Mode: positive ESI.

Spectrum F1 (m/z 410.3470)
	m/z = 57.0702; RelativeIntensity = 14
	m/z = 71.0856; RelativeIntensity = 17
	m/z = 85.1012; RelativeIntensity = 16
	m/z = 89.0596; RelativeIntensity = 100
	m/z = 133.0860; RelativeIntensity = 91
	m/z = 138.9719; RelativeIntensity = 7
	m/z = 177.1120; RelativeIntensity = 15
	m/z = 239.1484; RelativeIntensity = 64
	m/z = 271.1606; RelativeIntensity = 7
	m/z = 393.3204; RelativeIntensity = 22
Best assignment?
Tentatively 2-[2-[2-[2-(2-undecoxyethoxy)ethoxy]ethoxy]ethoxy]ethanol, CCCCCCCCCCCOCCOCCOCCOCCOCCO or a related isomer (C21H44O6, [M+NH4]+). Class: Organooxygen compounds. Estimated probability 0.64. Retention 15.2 min.
Possible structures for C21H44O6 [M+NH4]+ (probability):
  2-[2-[2-[2-(2-undecoxyethoxy)ethoxy]ethoxy]ethoxy]ethanol, CCCCCCCCCCCOCCOCCOCCOCCOCCO: 0.64
  CC(C)CCCCCCCCOCCOCCOCCOCCOCCO: 0.05
  not listed: 0.31
Peaks:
  57.0702 = C4H9+
  71.0856 = C5H11+
  85.1012 = C6H13+
  239.1484 = C10H23O6+ (C11H25N lost)
  393.3204 = C21H45O6+ (NH3 lost)

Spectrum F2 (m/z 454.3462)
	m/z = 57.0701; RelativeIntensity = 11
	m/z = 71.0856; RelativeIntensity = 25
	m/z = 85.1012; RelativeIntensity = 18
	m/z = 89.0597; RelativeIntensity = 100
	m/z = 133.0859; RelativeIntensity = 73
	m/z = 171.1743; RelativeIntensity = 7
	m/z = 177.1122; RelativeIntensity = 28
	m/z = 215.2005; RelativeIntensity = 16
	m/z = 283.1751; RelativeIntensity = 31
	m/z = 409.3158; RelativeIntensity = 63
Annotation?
Ion formula probably C23H49O8+. The selected precursor is its M+1 isotope peak. Estimated probability 0.66. Retention 14.6 min.

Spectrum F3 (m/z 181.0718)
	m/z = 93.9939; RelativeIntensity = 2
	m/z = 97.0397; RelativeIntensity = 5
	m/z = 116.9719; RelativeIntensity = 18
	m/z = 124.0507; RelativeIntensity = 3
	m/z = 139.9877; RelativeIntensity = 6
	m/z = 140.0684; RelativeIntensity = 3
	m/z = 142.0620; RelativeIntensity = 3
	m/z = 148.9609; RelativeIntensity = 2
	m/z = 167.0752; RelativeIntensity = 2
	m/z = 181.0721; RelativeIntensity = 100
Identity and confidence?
Ion formula probably C7H9N4O2+. Retention 11.7 min.

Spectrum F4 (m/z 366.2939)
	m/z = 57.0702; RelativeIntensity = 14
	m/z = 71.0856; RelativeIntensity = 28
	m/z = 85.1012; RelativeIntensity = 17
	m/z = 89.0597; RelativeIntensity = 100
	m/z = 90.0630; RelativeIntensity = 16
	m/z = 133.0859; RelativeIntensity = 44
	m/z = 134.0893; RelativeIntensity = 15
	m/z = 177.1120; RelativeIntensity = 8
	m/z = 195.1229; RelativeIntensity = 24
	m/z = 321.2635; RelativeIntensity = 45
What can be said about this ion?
Ion formula probably C19H41O6+. The selected precursor is its M+1 isotope peak. Estimated probability 0.73. Retention 14.6 min.

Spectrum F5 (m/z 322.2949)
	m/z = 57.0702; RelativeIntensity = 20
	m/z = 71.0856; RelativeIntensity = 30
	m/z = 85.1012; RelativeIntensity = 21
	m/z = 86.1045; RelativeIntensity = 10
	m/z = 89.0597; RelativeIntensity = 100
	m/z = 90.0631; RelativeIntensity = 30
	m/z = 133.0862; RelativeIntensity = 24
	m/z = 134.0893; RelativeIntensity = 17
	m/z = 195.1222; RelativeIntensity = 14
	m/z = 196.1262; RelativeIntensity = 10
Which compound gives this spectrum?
Ion formula probably C17H40NO4+. This spectrum alone may not be enough to confirm it. Estimated probability 0.70. Retention 14.5 min.
Possible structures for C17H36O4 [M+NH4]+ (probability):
  2-[2-(2-undecoxyethoxy)ethoxy]ethanol, CCCCCCCCCCCOCCOCCOCCO: 0.44
  not listed: 0.56
Peaks:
  57.0702 = C4H9+
  71.0856 = C5H11+
  85.1012 = C6H13+

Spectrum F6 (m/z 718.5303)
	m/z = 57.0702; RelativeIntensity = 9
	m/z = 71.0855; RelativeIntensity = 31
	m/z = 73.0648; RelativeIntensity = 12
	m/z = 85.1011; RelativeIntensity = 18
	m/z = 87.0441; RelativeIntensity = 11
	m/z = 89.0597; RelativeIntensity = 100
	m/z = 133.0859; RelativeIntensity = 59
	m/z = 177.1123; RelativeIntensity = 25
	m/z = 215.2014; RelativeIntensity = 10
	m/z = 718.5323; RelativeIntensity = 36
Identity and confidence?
Tentatively CCCCCCCCCCCOCCOCCOCCOCCOCCOCCOCCOCCOCCOCCOCCOCCO or a related isomer (C35H72O13, [M+NH4]+). Class: Organooxygen compounds. Estimated probability 0.52. Retention 14.5 min.
Possible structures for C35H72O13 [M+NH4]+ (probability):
  CCCCCCCCCCCOCCOCCOCCOCCOCCOCCOCCOCCOCCOCCOCCOCCO: 0.29
  not listed: 0.71
Peaks:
  57.0702 = C4H9+
  71.0855 = C5H11+
  73.0648 = C4H9O+
  85.1011 = C6H13+
  87.0441 = C4H7O2+
  89.0597 = C4H9O2+
  133.0859 = C6H13O3+
  177.1123 = C8H17O4+
  215.2014 = C13H27O2+
  718.5323 = C35H76NO13+ (precursor)

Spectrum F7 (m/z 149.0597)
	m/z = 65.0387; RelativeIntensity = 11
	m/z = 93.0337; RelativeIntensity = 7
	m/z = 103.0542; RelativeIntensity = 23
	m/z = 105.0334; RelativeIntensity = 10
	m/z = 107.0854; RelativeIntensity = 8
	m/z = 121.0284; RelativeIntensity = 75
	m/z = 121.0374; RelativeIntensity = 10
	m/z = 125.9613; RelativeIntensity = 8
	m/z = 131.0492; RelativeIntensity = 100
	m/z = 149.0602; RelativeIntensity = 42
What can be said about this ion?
[M+H]+ of C9H8O2, probably Cinnamic acid, O=C(O)C=Cc1ccccc1. Estimated probability 0.75. Retention 12.7 min.
Possible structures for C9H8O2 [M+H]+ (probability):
  Cinnamic acid, O=C(O)C=Cc1ccccc1: 0.75
  not listed: 0.25
Peaks:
  65.0387 = C5H5+ (C4H4O2 lost)
  93.0337 = C6H5O+ (C3H4O lost)
  103.0542 = C8H7+ (CH2O2 lost)
  105.0334 = C7H5O+ (C2H4O lost)
  121.0284 = C7H5O2+ (C2H4 lost)
  131.0492 = C9H7O+ (H2O lost)
  149.0602 = C9H9O2+ (precursor)

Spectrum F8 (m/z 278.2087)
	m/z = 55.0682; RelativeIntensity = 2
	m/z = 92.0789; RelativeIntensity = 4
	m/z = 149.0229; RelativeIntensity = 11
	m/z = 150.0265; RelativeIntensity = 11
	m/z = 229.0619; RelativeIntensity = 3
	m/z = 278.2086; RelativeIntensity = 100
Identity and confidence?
Composition C15H29NNaO2+; not identified further. Another ion of the same compound would help confirm this. Retention 14.1 min.

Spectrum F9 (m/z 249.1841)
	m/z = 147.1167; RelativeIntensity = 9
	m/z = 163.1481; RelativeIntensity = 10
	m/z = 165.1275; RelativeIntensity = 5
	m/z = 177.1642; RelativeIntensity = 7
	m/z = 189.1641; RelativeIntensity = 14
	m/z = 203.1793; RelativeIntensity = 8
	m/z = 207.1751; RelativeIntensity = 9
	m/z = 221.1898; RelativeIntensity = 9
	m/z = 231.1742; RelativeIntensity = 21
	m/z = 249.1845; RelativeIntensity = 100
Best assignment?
Ion formula probably C16H25O2+. A better scan would help confirm this. Estimated probability 0.88. Retention 14.2 min.
Peaks:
  147.1167 = C11H15+ (C5H10O2 lost)
  163.1481 = C12H19+ (C4H6O2 lost)
  165.1275 = C11H17O+ (C5H8O lost)
  177.1642 = C13H21+ (C3H4O2 lost)
  189.1641 = C14H21+ (C2H4O2 lost)
  203.1793 = C15H23+ (CH2O2 lost)
  207.1751 = C14H23O+ (C2H2O lost)
  221.1898 = C15H25O+ (CO lost)
  231.1742 = C16H23O+ (H2O lost)
  249.1845 = C16H25O2+ (precursor)

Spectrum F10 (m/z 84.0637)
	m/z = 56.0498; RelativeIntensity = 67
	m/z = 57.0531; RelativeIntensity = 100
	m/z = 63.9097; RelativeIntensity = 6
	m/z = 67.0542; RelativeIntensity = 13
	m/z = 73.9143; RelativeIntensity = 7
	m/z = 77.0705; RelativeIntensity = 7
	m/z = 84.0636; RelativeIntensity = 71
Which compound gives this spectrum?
Composition C4H7N2+; not identified further. The selected precursor is its M+1 isotope peak. Retention 14.3 min.

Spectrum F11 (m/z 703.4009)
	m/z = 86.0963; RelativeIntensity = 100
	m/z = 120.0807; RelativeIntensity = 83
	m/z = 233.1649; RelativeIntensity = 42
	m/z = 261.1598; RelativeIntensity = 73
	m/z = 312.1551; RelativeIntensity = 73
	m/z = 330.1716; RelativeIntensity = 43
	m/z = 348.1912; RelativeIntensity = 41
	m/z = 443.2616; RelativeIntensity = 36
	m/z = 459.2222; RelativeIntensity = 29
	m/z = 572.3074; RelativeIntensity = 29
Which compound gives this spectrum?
Ion formula probably C35H55N6O9+. Estimated probability 0.81. Retention 11.2 min.
Peaks:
  86.0963 = C5H12N+
  120.0807 = C8H10N+
  233.1649 = C14H21N2O+
  261.1598 = C15H21N2O2+
  312.1551 = C14H22N3O5+
  330.1716 = C20H20N5+
  348.1912 = C18H26N3O4+
  443.2616 = C19H35N6O6+
  459.2222 = C23H31N4O6+
  572.3074 = C29H42N5O7+ (C6H13NO2 lost)

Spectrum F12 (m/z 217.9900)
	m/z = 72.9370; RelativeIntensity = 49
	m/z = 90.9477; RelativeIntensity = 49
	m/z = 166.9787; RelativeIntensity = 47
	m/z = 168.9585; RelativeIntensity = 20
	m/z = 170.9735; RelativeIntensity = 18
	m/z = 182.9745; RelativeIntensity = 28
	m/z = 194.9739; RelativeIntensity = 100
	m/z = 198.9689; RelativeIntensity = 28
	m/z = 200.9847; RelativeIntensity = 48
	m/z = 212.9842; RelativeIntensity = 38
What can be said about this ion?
Likely inorganic or metal-containing ion. Estimated probability 0.80. Retention 13.6 min.

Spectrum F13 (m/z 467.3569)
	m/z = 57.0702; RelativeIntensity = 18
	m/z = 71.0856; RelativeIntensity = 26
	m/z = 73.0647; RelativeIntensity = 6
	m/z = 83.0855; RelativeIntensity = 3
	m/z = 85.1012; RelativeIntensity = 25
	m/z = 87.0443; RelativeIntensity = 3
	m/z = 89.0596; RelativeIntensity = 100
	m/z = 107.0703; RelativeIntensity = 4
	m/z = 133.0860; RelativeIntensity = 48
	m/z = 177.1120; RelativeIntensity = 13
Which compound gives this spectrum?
Tentatively CCCCCCCCCCOCCOCCOCCOCCOCCOCCOCCO or a related isomer (C24H50O8, [M+H]+). Class: Organooxygen compounds. Estimated probability 0.55. Retention 14.9 min.
Possible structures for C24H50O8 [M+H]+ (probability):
  CCCCCCCCCCOCCOCCOCCOCCOCCOCCOCCO: 0.55
  not listed: 0.45
Peaks:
  57.0702 = C4H9+
  71.0856 = C5H11+
  73.0647 = C4H9O+
  85.1012 = C6H13+
  89.0596 = C4H9O2+
  107.0703 = C4H11O3+
  133.0860 = C6H13O3+
  177.1120 = C8H17O4+

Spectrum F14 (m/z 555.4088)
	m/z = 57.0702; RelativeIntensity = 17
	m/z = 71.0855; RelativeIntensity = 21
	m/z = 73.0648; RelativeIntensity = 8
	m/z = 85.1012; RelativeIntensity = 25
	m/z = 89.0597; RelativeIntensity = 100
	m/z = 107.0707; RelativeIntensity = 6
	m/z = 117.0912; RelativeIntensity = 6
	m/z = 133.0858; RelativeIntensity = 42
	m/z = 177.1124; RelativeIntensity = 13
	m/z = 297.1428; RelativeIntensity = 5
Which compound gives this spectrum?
Tentatively CCCCCCCCCCOCCOCCOCCOCCOCCOCCOCCOCCOCCO or a related isomer (C28H58O10, [M+H]+). Class: Organooxygen compounds. Estimated probability 0.52. Retention 14.9 min.
Possible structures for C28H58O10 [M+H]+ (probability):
  CCCCCCCCCCOCCOCCOCCOCCOCCOCCOCCOCCOCCO: 0.52
  CC(C)CCCCCCCOCCOCCOCCOCCOCCOCCOCCOCCOCCO: 0.06
  not listed: 0.42
Peaks:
  57.0702 = C4H9+
  71.0855 = C5H11+
  73.0648 = C4H9O+
  85.1012 = C6H13+
  89.0597 = C4H9O2+
  107.0707 = C4H11O3+
  117.0912 = C6H13O2+
  133.0858 = C6H13O3+
  177.1124 = C8H17O4+

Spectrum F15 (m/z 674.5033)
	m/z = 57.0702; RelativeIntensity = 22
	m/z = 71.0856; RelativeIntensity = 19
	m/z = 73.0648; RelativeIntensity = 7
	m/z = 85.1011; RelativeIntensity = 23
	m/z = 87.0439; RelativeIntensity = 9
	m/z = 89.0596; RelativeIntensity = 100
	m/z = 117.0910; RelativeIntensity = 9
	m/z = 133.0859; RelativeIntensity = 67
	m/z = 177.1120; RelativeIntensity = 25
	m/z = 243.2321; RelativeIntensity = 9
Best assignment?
Tentatively CCCCCCCCCCCOCCOCCOCCOCCOCCOCCOCCOCCOCCOCCOCCO or a related isomer (C33H68O12, [M+NH4]+). Class: Organooxygen compounds. Estimated probability 0.53. Retention 15.2 min.
Possible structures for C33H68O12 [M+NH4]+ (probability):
  CCCCCCCCCCCOCCOCCOCCOCCOCCOCCOCCOCCOCCOCCOCCO: 0.38
  not listed: 0.62
Peaks:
  57.0702 = C4H9+
  71.0856 = C5H11+
  73.0648 = C4H9O+
  85.1011 = C6H13+
  87.0439 = C4H7O2+
  89.0596 = C4H9O2+
  117.0910 = C6H13O2+
  133.0859 = C6H13O3+
  177.1120 = C8H17O4+
  243.2321 = C15H31O2+

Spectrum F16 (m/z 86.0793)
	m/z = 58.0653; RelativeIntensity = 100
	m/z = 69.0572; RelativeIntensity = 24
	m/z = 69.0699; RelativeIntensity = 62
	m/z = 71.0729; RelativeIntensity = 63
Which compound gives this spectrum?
Ion formula probably C4H9N2+. The selected precursor is its M+1 isotope peak. Retention 15.2 min.

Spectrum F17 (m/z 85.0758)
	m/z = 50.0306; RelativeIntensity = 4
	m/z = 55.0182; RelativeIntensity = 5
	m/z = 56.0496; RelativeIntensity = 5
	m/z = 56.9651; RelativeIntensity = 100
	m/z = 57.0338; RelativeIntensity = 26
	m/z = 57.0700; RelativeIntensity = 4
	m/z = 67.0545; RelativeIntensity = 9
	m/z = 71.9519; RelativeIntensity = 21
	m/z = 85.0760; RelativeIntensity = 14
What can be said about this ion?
Ion formula probably C4H9N2+. Retention 11.2 min.

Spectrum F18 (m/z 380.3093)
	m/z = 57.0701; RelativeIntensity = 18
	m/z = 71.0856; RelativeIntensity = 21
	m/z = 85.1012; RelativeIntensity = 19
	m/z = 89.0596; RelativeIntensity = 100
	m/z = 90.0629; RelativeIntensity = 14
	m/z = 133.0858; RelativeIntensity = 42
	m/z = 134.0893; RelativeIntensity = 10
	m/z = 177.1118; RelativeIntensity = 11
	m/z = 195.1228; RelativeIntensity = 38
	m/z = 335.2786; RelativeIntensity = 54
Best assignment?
C20H43O6+; most likely C20H42O6 as [M+H]+. No structure assigned. Class: Organooxygen compounds. The selected precursor is its M+1 isotope peak. Estimated probability 0.81. Retention 14.9 min.

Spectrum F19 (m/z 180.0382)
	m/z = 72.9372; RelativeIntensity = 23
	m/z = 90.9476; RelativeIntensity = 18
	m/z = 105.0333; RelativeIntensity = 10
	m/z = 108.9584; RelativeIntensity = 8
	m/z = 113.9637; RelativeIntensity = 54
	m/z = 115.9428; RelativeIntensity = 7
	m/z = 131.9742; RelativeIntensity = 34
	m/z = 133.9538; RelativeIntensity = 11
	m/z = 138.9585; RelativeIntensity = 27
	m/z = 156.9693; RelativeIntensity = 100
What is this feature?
Likely inorganic or metal-containing ion. Estimated probability 0.80. Retention 13.6 min.

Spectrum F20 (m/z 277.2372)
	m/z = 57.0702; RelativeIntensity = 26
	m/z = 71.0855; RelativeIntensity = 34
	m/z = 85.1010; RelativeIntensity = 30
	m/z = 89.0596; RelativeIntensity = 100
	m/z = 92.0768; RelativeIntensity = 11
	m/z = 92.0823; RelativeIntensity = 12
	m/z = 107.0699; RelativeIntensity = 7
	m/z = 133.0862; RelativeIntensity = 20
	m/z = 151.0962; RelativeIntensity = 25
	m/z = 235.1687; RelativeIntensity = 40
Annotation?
Tentatively 2-[2-(2-nonoxyethoxy)ethoxy]ethanol, CCCCCCCCCOCCOCCOCCO (C15H32O4, [M+H]+). Class: Organooxygen compounds. Estimated probability 0.61. Retention 14.5 min.
Possible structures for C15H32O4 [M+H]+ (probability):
  2-[2-(2-nonoxyethoxy)ethoxy]ethanol, CCCCCCCCCOCCOCCOCCO: 0.61
  not listed: 0.39
Peaks:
  57.0702 = C4H9+
  71.0855 = C5H11+
  85.1010 = C6H13+ (C9H20O4 lost)
  107.0699 = C4H11O3+ (C11H22O lost)
  151.0962 = C6H15O4+ (C9H18 lost)

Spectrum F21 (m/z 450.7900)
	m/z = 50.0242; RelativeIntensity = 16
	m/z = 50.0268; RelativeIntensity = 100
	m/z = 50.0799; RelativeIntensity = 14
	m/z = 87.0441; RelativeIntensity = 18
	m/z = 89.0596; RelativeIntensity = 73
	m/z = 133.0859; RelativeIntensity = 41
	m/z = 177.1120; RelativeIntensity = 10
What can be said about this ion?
Low-mass fragments fit 133.0859 C6H13O3+, 89.0596 C4H9O2+, 87.0441 C4H7O2+. Retention 10.8 min.

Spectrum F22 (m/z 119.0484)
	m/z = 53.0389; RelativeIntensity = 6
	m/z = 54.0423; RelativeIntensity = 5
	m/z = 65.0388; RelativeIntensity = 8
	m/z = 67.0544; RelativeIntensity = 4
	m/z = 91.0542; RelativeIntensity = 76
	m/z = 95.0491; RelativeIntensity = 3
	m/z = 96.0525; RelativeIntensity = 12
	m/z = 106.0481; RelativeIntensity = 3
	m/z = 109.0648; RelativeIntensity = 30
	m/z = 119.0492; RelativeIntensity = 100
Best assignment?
Precursor loses CO to 91.0542. Low-mass fragments fit 91.0542 C7H7+, 65.0388 C5H5+, 53.0389 C4H5+. Retention 13.8 min.

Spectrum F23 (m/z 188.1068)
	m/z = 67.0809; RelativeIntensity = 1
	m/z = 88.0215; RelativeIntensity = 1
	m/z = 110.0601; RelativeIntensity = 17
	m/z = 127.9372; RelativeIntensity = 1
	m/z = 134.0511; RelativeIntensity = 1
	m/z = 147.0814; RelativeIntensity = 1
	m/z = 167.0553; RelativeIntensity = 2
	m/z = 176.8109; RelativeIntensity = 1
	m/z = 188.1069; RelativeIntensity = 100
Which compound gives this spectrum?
C12H14NO+; most likely C12H13NO as [M+H]+. No structure assigned. Estimated probability 0.89. Retention 13.9 min.
Peaks:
  110.0601 = C6H8NO+ (C6H6 lost)
  147.0814 = C10H11O+ (C2H3N lost)
  188.1069 = C12H14NO+ (precursor)

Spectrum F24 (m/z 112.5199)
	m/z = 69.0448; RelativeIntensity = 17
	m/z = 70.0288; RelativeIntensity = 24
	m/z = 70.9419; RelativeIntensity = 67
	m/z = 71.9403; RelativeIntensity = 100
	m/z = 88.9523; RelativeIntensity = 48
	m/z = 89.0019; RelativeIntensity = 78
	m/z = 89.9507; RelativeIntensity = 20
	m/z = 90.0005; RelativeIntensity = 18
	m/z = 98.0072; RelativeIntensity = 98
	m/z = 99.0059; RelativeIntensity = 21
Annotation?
Unassigned. Retention 13.4 min.

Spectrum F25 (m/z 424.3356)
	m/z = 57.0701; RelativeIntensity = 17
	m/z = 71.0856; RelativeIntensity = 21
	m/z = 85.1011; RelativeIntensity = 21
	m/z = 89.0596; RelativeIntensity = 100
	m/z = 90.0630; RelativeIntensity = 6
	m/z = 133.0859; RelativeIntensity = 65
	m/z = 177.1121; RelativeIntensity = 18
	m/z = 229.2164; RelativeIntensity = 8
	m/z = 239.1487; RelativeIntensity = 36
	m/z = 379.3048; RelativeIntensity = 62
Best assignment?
Ion formula probably C22H47O7+. The selected precursor is its M+1 isotope peak. Estimated probability 0.67. Retention 14.9 min.

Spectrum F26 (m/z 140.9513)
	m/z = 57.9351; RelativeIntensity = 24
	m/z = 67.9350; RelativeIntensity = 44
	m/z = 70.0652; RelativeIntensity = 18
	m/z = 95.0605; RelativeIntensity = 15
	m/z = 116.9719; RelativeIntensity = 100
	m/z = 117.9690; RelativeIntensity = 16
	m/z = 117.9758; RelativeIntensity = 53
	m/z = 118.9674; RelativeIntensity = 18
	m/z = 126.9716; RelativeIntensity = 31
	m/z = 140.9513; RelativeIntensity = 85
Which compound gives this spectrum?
Likely inorganic or metal-containing ion. Estimated probability 0.80. Retention 13.3 min.

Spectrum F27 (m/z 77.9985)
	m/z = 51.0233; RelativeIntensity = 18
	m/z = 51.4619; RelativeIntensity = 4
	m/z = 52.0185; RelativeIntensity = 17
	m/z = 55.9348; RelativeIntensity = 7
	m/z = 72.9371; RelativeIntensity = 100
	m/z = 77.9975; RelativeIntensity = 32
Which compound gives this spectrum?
Likely inorganic or metal-containing ion. Estimated probability 0.80. Retention 13.5 min.

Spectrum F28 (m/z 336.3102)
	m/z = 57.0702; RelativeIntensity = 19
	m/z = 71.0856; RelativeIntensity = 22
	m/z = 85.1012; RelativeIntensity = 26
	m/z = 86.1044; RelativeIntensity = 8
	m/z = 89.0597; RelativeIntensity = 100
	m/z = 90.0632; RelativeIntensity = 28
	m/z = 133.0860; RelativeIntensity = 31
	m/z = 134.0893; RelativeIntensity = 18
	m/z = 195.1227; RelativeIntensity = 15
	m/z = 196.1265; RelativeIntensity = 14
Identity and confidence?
Low-mass fragments fit 133.0860 C6H13O3+, 89.0597 C4H9O2+, 85.1012 C6H13+, 71.0856 C5H11+, 57.0702 C4H9+. Retention 14.8 min.

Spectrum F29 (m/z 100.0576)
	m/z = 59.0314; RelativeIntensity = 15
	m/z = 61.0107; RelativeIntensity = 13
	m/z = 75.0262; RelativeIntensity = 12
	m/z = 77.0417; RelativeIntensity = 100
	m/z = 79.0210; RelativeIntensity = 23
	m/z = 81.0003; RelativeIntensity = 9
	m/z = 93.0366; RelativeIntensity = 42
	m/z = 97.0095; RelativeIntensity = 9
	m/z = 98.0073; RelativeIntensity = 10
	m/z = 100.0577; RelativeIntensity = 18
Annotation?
Unknown. Retention 13.7 min.

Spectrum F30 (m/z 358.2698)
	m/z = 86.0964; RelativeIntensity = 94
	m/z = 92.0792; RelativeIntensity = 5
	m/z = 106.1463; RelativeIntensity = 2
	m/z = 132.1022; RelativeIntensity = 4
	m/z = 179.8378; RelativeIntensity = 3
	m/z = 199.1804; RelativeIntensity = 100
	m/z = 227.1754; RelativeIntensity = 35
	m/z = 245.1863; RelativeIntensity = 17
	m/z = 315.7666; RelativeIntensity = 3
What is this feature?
C18H36N3O4+; most likely C18H35N3O4 as [M+H]+. No structure assigned. Estimated probability 0.98. Retention 10.7 min.
Possible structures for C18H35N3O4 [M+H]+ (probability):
  Leu-leu-leu, CC(C)CC(N)C(=O)NC(CC(C)C)C(=O)NC(CC(C)C)C(=O)O: 0.15
  Ile-Ile-Ile, CCC(C)C(N)C(=O)NC(C(=O)NC(C(=O)O)C(C)CC)C(C)CC: 0.04
  not listed: 0.81
Peaks:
  86.0964 = C5H12N+
  199.1804 = C11H23N2O+ (C7H13NO3 lost)
  227.1754 = C12H23N2O2+ (C6H13NO2 lost)
  245.1863 = C12H25N2O3+ (C6H11NO lost)

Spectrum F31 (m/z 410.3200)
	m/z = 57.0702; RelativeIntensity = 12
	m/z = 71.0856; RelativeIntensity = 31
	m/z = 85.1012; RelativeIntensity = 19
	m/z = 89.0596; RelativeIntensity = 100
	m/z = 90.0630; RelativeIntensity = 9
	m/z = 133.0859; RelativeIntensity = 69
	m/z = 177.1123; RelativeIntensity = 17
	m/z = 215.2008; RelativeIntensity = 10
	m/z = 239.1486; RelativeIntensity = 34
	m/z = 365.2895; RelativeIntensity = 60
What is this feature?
Ion formula probably C21H45O7+. The selected precursor is its M+1 isotope peak. Estimated probability 0.64. Retention 14.6 min.

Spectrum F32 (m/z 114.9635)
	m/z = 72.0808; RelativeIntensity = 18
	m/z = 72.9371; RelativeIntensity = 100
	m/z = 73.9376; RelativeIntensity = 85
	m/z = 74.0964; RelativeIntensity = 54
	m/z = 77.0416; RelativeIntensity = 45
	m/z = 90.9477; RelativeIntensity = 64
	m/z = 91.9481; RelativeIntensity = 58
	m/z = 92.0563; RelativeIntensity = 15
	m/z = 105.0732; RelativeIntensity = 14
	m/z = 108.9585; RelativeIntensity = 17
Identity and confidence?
Likely inorganic or metal-containing ion. Estimated probability 0.80. Retention 13.4 min.

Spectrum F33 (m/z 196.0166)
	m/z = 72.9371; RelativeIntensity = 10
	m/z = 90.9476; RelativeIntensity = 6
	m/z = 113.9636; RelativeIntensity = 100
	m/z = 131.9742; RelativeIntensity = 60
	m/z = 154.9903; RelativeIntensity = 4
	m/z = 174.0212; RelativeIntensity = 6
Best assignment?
Likely inorganic or metal-containing ion. Estimated probability 0.80. Retention 13.4 min.

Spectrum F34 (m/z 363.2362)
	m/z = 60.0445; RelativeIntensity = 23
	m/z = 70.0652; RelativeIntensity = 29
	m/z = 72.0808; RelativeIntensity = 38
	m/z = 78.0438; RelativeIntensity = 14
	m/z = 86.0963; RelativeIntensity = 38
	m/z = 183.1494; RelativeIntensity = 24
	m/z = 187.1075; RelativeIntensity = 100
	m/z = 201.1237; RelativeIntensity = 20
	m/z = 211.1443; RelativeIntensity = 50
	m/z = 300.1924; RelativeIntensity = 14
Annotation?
Low-mass fragments fit 86.0963 C5H12N+, 72.0808 C4H10N+, 70.0652 C4H8N+, 60.0445 C2H6NO+. Retention 10.3 min.

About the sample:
Organism or sample type: Homo sapiens
Sample: method: LC-MS/MS positive, data-dependent MS2 setting IE1; material: saliva
Study: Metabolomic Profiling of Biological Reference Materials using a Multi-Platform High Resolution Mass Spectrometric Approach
